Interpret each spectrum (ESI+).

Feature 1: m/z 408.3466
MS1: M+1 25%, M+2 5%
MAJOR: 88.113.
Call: Best ion formula, uncertain: C25H46NO3+. (p = 0.78). Elutes at 0.8 min. CE 40.
Assigned peaks: 88.113 C5H14N+

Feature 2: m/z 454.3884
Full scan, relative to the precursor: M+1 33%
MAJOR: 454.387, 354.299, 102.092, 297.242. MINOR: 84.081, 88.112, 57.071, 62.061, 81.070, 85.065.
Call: Formula candidates: C27H52NO4+ (86% of fragment height). Assuming C27H52NO4+: fragments: 354.299 C21H40NO3+, 297.242 C18H33O3+, 102.092 C5H12NO+, 88.112 C5H14N+, 85.065 C5H9O+, 84.081 C5H10N+, 81.070 C6H9+, 62.061 C2H8NO+, 57.071 C4H9+. Elutes at 0.8 min. CE 40.

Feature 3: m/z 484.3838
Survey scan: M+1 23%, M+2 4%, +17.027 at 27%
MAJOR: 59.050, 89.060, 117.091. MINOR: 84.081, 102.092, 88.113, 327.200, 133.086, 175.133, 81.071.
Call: Tentatively CCCCCCCCCCOCCOCCOCCOCCOCCOCCOCCO or a related isomer (C24H50O8, [M+NH4]+). A better scan would help confirm this. (p = 0.62). Elutes at 0.9 min. CE 40.
Possible structures for C24H50O8 [M+NH4]+ (probability): CCCCCCCCCCOCCOCCOCCOCCOCCOCCOCCO: 0.62; something else: 0.38
Assigned peaks: 175.133 C9H19O3+; 133.086 C6H13O3+; 117.091 C6H13O2+; 89.060 C4H9O2+; 81.071 C6H9+; 59.050 C3H7O+

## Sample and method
Organism: Mus musculus
Instrument: Thermo Q Exactive Plus Orbitrap
Treatment: sham surgery (control)
Material: heart
Time: 2 weeks post-surgery
Method: positive ion mode, reversed phase C18
Genotype: Fgf21 floxed control (wild type)
This injection: sample source: Heart
Study: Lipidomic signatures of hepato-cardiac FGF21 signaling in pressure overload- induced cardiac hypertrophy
